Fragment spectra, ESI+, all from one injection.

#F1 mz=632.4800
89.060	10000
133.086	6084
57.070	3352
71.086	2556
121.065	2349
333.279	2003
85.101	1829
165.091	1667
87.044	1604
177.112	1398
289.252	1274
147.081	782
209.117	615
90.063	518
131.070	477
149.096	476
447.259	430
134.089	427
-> Small ions: 89.060 C4H9O2+, 87.044 C4H7O2+, 85.101 C6H13+, 71.086 C5H11+, 57.070 C4H9+. Retention time: 5.0 min.

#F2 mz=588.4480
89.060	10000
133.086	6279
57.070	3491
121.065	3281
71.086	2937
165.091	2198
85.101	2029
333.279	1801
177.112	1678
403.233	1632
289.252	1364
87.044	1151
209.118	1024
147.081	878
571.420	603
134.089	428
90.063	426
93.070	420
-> [M+NH4]+ of C32H58O8; a weak lead is CCCCCCCCCCCCc1ccc(OCCOCCOCCOCCOCCOCCOCCO)cc1 or something close to it. Retention time: 5.0 min.
Chance of each structure for C32H58O8 [M+NH4]+: CCCCCCCCCCCCc1ccc(OCCOCCOCCOCCOCCOCCOCCO)cc1 0.09 | CCCCCCCCCCC(C)c1ccc(OCCOCCOCCOCCOCCOCCOCCO)cc1 (in silico) 0.03 | not listed 0.88
Assigned peaks: 57.070 = C4H9+ | 71.086 = C5H11+ | 85.101 = C6H13+ | 87.044 = C4H7O2+ | 93.070 = C7H9+ | 121.065 = C8H9O+ | 147.081 = C10H11O+ | 165.091 = C10H13O2+ | 209.118 = C12H17O3+ | 289.252 = C20H33O+ | 403.233 = C20H35O8+ | 571.420 = C32H59O8+ (loss of NH3)

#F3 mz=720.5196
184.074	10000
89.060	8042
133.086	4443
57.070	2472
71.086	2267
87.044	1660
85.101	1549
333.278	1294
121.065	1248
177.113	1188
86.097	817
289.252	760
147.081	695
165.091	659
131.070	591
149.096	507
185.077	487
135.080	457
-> Tentative formulas, best first: C38H75NO9P+ (score 0.47, explains 97%). Small ions: 89.060 C4H9O2+, 87.044 C4H7O2+, 86.097 C5H12N+, 85.101 C6H13+, 71.086 C5H11+, 57.070 C4H9+. Retention time: 5.0 min.

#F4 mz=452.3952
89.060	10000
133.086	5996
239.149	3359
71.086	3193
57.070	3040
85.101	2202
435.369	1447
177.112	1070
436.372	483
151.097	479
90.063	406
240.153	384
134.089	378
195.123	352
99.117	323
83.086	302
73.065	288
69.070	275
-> [M+NH4]+ of C24H50O6; a weak lead is CCCCCCCCCCCCCCOCCOCCOCCOCCOCCO or something close to it. Retention time: 5.0 min.
Chance of each structure for C24H50O6 [M+NH4]+: CCCCCCCCCCCCCCOCCOCCOCCOCCOCCO 0.55 | not listed 0.45
Assigned peaks: 57.070 = C4H9+ | 71.086 = C5H11+ | 85.101 = C6H13+ | 151.097 = C6H15O4+ | 239.149 = C10H23O6+ | 435.369 = C24H51O6+ (loss of NH3)

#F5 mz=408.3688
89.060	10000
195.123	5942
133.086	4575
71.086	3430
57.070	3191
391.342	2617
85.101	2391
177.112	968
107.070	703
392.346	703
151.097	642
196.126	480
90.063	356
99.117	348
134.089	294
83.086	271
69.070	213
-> [M+NH4]+ of C22H46O5; a weak lead is 2-[2-[2-(2-tetradecoxyethoxy)ethoxy]ethoxy]ethanol, CCCCCCCCCCCCCCOCCOCCOCCOCCO or something close to it. Likely class: Organooxygen compounds. Retention time: 5.0 min.
Chance of each structure for C22H46O5 [M+NH4]+: 2-[2-[2-(2-tetradecoxyethoxy)ethoxy]ethoxy]ethanol, CCCCCCCCCCCCCCOCCOCCOCCOCCO 0.69 | not listed 0.31
Assigned peaks: 57.070 = C4H9+ | 71.086 = C5H11+ | 85.101 = C6H13+ | 107.070 = C4H11O3+ | 151.097 = C6H15O4+ | 195.123 = C8H19O5+ | 391.342 = C22H47O5+ (loss of NH3)

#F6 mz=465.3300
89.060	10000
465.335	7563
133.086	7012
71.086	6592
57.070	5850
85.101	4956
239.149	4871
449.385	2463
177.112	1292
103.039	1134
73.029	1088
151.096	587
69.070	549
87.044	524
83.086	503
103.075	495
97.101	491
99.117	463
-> Small ions: 103.039 C4H7O3+, 89.060 C4H9O2+, 87.044 C4H7O2+, 85.101 C6H13+, 83.086 C6H11+, 73.029 C3H5O2+, 71.086 C5H11+, 69.070 C5H9+, 57.070 C4H9+. Retention time: 5.0 min.

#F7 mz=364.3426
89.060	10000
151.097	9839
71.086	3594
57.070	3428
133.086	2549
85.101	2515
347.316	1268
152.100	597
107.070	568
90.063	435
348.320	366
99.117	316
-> Likely 2-[2-(2-tetradecoxyethoxy)ethoxy]ethanol, CCCCCCCCCCCCCCOCCOCCOCCO or a close isomer (C20H42O4, [M+NH4]+). Likely class: Organooxygen compounds. Retention time: 5.0 min.
Chance of each structure for C20H42O4 [M+NH4]+: 2-[2-(2-tetradecoxyethoxy)ethoxy]ethanol, CCCCCCCCCCCCCCOCCOCCOCCO 0.70 | not listed 0.30
Assigned peaks: 57.070 = C4H9+ | 71.086 = C5H11+ | 85.101 = C6H13+ | 107.070 = C4H11O3+ | 151.097 = C6H15O4+ | 347.316 = C20H43O4+ (loss of NH3)

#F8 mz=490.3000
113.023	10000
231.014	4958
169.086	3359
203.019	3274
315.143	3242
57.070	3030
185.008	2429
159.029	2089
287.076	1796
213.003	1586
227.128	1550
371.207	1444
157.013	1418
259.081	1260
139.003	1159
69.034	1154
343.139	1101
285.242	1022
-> C24H44NO9+; most likely C24H40O9 as [M+NH4]+. No structure assigned. Likely class: Carboxylic acids and derivatives. A better scan would help confirm this. Retention time: 5.0 min.
Assigned peaks: 57.070 = C4H9+ | 69.034 = C4H5O+ | 113.023 = C5H5O3+ | 157.013 = C6H5O5+ | 159.029 = C6H7O5+ | 169.086 = C9H13O3+ | 185.008 = C7H5O6+ | 203.019 = C7H7O7+ | 213.003 = C8H5O7+ | 227.128 = C12H19O4+ | 231.014 = C8H7O8+ | 259.081 = C11H15O7+ | 285.242 = C17H33O3+ | 315.143 = C15H23O7+ | 371.207 = C19H31O7+

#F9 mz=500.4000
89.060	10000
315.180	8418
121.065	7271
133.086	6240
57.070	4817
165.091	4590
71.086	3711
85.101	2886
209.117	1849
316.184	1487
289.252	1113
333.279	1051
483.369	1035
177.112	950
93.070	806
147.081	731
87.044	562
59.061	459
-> Small ions: 93.070 C7H9+, 89.060 C4H9O2+, 87.044 C4H7O2+, 85.101 C6H13+, 71.086 C5H11+, 57.070 C4H9+. Retention time: 5.0 min.

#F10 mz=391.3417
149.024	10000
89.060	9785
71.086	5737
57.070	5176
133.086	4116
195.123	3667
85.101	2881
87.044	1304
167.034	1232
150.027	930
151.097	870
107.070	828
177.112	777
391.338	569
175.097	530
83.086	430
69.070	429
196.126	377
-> C22H47O5+; most likely C22H46O5 as [M+H]+. No structure assigned. Likely class: Organooxygen compounds. Retention time: 5.0 min.
Chance of each structure for C22H46O5 [M+H]+: 2-[2-[2-(2-tetradecoxyethoxy)ethoxy]ethoxy]ethanol, CCCCCCCCCCCCCCOCCOCCOCCOCCO 0.46 | not listed 0.54
Assigned peaks: 57.070 = C4H9+ | 69.070 = C5H9+ | 71.086 = C5H11+ | 83.086 = C6H11+ | 85.101 = C6H13+ | 87.044 = C4H7O2+ | 107.070 = C4H11O3+ | 151.097 = C6H15O4+ | 175.097 = C8H15O4+ | 195.123 = C8H19O5+ | 391.338 = C22H47O5+ precursor

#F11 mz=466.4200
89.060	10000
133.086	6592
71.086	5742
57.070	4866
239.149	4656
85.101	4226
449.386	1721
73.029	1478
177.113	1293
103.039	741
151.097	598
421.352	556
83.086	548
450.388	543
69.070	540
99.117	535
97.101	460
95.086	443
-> Small ions: 103.039 C4H7O3+, 99.117 C7H15+, 89.060 C4H9O2+, 85.101 C6H13+, 83.086 C6H11+, 73.029 C3H5O2+, 71.086 C5H11+, 69.070 C5H9+, 57.070 C4H9+. Retention time: 5.0 min.

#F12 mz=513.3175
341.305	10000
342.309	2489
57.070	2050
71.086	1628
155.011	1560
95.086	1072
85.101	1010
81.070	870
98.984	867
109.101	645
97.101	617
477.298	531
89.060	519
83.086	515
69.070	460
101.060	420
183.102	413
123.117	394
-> A weak lead: LPG 18:0, C24H49O9P, [M+H]+. Retention time: 5.0 min.
Assigned peaks: 57.070 = C4H9+ | 69.070 = C5H9+ | 71.086 = C5H11+ | 81.070 = C6H9+ | 83.086 = C6H11+ | 85.101 = C6H13+ | 89.060 = C4H9O2+ | 95.086 = C7H11+ | 97.101 = C7H13+ | 98.984 = H4O4P+ | 101.060 = C5H9O2+ | 109.101 = C8H13+ | 155.011 = C3H8O5P+ | 183.102 = C10H15O3+ | 341.305 = C21H41O3+ | 477.298 = C24H46O7P+ (loss of 2 H2O)

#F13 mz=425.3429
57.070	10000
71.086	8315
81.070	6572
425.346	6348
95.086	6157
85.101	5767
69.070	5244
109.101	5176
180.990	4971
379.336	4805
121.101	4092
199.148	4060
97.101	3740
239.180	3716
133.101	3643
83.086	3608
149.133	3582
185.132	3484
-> Tentative formulas, best first: C29H45O2+ (score 0.77, explains 95%). Assuming C29H45O2+: fragments: 379.336 C28H43+, 239.180 C18H23+, 199.148 C15H19+, 185.132 C14H17+, 149.133 C11H17+, 133.101 C10H13+, 121.101 C9H13+, 109.101 C8H13+, 97.101 C7H13+, 95.086 C7H11+, 85.101 C6H13+, 83.086 C6H11+, 81.070 C6H9+, 71.086 C5H11+, 69.070 C5H9+, 57.070 C4H9+. Losses from the precursor: CH2O2 to 379.336. Retention time: 5.0 min.

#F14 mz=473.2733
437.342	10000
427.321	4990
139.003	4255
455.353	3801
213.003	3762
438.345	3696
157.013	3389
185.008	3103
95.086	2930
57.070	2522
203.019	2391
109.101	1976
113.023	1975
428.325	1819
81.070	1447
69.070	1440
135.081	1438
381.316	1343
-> C24H41O9+; most likely C24H40O9 as [M+H]+. No structure assigned. A better scan would help confirm this. Retention time: 5.0 min.
Chance of each structure for C24H40O9 [M+H]+: tetrabutyl oxolane-2,3,4,5-tetracarboxylate, CCCCOC(=O)C1OC(C(=O)OCCCC)C(C(=O)OCCCC)C1C(=O)OCCCC 0.11 | tetrakis(2-methylpropyl) oxolane-2,3,4,5-tetracarboxylate, CC(C)COC(=O)C1OC(C(=O)OCC(C)C)C(C(=O)OCC(C)C)C1C(=O)OCC(C)C 0.09 | not listed 0.80
Assigned peaks: 57.070 = C4H9+ | 69.070 = C5H9+ | 81.070 = C6H9+ | 95.086 = C7H11+ | 109.101 = C8H13+ | 113.023 = C5H5O3+ | 135.081 = C9H11O+ | 157.013 = C6H5O5+ | 185.008 = C7H5O6+ | 203.019 = C7H7O7+ | 213.003 = C8H5O7+

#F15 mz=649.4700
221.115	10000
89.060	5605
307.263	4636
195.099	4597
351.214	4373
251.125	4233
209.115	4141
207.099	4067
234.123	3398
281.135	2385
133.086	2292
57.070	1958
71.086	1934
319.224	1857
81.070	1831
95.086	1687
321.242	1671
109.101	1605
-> Small ions: 109.101 C8H13+, 95.086 C7H11+, 89.060 C4H9O2+, 81.070 C6H9+, 71.086 C5H11+, 57.070 C4H9+. Retention time: 5.1 min.

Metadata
Source: Homo sapiens
MS platform: Q Exactive
Method: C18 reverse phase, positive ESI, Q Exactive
Material: feces
Time: day 5
Extract: ethanol-water (9:1)
MassIVE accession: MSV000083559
